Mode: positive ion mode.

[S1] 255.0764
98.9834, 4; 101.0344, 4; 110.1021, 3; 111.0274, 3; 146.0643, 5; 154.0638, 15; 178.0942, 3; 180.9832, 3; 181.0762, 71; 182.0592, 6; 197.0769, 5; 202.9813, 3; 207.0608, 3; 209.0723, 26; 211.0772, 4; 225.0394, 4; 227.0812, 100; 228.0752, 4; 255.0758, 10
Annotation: Neutral losses: CO to 227.0812, CH2O2 to 209.0723, C2H2O3 to 181.0762. Candidate ion formulas, none certain: C14H11N2O3+ 0.68. If right, neutral C14H10N2O3, [M+H]+. Assuming C14H11N2O3+: fragments: 227.0812 C13H11N2O2+, 181.0762 C12H9N2+. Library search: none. RT 7.0 min.

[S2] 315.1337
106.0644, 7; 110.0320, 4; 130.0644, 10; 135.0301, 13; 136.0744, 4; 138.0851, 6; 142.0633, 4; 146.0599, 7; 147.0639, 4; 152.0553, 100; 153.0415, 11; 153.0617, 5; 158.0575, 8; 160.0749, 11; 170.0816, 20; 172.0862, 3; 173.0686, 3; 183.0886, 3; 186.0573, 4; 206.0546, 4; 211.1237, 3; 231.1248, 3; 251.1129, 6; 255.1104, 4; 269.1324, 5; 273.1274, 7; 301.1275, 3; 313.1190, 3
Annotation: Best ion formula, uncertain: C17H19N2O4+. A better scan would help confirm this. Much of the strong signal is not assigned to this ion. RT 7.1 min.

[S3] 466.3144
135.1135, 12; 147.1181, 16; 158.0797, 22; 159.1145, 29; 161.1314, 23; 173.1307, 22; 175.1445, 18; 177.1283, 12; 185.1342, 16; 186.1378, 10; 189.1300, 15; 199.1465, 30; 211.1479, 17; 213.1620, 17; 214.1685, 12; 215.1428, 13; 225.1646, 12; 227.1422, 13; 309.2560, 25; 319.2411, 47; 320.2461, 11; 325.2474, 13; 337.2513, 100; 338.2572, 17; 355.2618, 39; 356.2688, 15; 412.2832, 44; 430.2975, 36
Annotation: Neutral losses: 3 H2O to 412.2832. [M+H]+ of C26H43NO6; a weak lead is glycohyocholic acid, CC(CCC(=O)NCC(=O)O)C1CCC2C3C(O)C(O)C4CC(O)CCC4(C)C3CCC12C or something close to it. Likely class: Steroids and steroid derivatives. A better scan would help confirm this. RT 7.1 min.
Chance of each structure for C26H43NO6 [M+H]+: glycohyocholic acid, CC(CCC(=O)NCC(=O)O)C1CCC2C3C(O)C(O)C4CC(O)CCC4(C)C3CCC12C: 0.15 | none of these: 0.85

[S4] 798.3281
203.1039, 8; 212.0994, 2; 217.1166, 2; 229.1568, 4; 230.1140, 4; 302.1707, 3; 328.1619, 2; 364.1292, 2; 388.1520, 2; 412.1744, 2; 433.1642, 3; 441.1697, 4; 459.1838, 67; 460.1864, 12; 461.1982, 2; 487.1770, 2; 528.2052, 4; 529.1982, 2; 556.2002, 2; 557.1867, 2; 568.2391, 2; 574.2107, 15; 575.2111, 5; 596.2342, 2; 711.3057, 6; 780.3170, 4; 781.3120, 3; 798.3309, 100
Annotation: C35H49N7NaO13+; most likely C35H49N7O13 as [M+Na]+. No structure assigned. Likely class: Polypeptides. This ion alone may not settle the call. RT 7.1 min.

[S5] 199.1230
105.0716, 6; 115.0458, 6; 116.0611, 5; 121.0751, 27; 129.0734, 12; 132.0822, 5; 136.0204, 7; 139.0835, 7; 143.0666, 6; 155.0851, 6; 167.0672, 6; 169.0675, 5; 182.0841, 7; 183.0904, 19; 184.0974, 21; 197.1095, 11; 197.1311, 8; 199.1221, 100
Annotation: Assigned ions: 183.0904 C12H11N2+, 121.0751 C7H9N2+. C13H15N2+; most likely C13H14N2 as [M+H]+. No structure assigned. RT 7.1 min.

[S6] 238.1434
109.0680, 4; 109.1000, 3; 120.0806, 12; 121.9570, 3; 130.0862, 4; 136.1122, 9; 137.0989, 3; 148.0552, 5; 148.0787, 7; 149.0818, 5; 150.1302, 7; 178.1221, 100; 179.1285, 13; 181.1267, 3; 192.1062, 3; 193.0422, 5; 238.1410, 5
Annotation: Neutral losses: C2H4O2 to 178.1221. C13H20NO3+; most likely C13H19NO3 as [M+H]+. No structure assigned. A better scan would help confirm this. RT 7.2 min.

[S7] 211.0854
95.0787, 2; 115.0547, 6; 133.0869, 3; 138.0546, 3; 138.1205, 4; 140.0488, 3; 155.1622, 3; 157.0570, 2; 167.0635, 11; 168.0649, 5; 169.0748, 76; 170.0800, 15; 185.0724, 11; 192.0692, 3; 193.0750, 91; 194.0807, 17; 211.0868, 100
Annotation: Neutral losses: H2O to 193.0750, C2H2O to 169.0748. [M+H]+ of C13H10N2O; best candidate, uncertain: 1-acetyl beta carboline, CC(=O)c1nccc2c1[nH]c1ccccc12. A better scan would help confirm this. RT 7.3 min.
Chance of each structure for C13H10N2O [M+H]+: 1-acetyl beta carboline, CC(=O)c1nccc2c1[nH]c1ccccc12: 0.53 | 1-(9H-pyrido[3,4-b]indol-3-yl)ethanone, CC(=O)c1cc2c(cn1)[nH]c1ccccc12: 0.04 | none of these: 0.43

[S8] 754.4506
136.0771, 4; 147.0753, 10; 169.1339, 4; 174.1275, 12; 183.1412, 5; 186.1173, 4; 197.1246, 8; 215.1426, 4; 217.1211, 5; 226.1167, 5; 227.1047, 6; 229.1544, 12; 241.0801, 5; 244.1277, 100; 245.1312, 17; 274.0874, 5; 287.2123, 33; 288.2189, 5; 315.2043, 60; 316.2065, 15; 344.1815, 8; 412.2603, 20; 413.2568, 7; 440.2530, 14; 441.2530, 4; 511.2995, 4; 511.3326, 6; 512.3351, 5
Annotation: By mass alone: 174.1275 C12H16N+, 147.0753 C5H11N2O3+. No formula scored well. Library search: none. RT 7.3 min.

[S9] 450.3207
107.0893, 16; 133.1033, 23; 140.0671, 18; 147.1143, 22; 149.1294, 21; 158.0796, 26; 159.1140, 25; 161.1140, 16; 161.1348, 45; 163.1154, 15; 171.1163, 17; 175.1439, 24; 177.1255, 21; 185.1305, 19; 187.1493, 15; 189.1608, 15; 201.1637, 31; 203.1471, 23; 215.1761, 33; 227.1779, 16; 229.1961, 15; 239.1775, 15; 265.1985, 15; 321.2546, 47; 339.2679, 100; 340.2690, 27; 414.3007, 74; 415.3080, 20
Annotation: Neutral losses: 2 H2O to 414.3007. Ion formula C26H44NO5+; adduct and structure open. A better scan would help confirm this. Much of the strong signal is not assigned to this ion. RT 7.4 min.

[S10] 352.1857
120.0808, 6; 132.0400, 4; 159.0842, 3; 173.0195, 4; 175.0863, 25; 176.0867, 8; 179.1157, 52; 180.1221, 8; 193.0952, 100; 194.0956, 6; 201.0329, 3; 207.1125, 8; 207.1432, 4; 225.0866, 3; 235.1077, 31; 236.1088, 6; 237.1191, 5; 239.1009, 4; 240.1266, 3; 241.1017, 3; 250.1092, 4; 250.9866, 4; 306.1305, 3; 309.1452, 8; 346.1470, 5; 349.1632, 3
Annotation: Best ion formula, uncertain: C17H26N3O5+. A better scan would help confirm this. RT 7.4 min.

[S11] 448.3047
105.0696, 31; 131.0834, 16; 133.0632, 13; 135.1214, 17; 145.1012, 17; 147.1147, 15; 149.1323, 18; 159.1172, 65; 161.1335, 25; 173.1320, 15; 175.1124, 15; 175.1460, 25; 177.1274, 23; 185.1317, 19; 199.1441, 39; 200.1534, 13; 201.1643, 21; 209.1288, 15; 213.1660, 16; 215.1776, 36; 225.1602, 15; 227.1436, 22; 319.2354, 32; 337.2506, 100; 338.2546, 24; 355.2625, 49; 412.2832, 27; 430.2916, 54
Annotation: Neutral losses: 2 H2O to 412.2832. C26H42NO5+; most likely C26H41NO5 as [M+H]+. No structure assigned. Likely class: Steroids and steroid derivatives. RT 7.5 min.

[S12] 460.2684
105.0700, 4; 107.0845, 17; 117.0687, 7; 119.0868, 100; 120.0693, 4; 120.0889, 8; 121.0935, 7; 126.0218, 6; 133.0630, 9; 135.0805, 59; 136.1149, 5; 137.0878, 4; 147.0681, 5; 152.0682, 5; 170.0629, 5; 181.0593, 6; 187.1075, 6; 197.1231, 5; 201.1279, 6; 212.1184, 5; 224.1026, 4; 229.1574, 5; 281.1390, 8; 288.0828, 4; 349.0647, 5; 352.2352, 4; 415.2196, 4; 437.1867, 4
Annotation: Ion formula C26H38NO6+; adduct and structure open. A better scan would help confirm this. RT 7.6 min.

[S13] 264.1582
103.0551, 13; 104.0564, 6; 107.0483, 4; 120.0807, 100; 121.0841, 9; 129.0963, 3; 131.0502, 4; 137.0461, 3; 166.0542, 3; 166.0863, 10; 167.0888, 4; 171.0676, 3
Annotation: [M+H]+ of C15H21NO3; a weak lead is 2-(4-methylpentanoylamino)-3-phenylpropanoic acid, CC(C)CCC(=O)NC(Cc1ccccc1)C(=O)O or something close to it. Likely class: Carboxylic acids and derivatives. RT 7.6 min.

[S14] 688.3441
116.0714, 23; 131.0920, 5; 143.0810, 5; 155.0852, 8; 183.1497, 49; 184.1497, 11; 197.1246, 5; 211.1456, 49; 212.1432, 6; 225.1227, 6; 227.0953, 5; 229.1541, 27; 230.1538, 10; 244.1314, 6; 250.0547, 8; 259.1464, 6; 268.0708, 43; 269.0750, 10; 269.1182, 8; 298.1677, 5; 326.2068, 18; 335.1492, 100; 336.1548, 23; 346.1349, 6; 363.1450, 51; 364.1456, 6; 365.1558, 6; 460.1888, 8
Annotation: By mass alone: 155.0852 C12H11+, 116.0714 C5H10NO2+. No formula scored well. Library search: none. RT 7.7 min.

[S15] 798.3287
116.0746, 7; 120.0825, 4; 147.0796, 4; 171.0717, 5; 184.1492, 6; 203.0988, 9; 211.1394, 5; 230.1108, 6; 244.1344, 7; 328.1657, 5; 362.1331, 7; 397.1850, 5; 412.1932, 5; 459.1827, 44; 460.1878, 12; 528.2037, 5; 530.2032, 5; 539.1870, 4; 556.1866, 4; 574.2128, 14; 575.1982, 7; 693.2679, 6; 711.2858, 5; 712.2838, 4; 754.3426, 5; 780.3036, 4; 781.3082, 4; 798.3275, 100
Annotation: Neutral losses: CO2 to 754.3426. C35H49N7NaO13+; most likely C35H49N7O13 as [M+Na]+. No structure assigned. Likely class: Polypeptides. This ion alone may not settle the call. RT 7.8 min.

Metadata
Species: Staphylococcus aureus
Mass spectrometer: maXis
Preparation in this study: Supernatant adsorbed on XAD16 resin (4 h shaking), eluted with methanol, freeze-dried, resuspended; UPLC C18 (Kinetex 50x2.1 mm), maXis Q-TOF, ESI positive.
Material: culture supernatant XAD16 extract
Medium: BHI liquid medium
Setting: anaerobic culture
Method: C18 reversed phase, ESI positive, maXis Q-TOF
Treatment: monoculture
Strain: JE2
Title: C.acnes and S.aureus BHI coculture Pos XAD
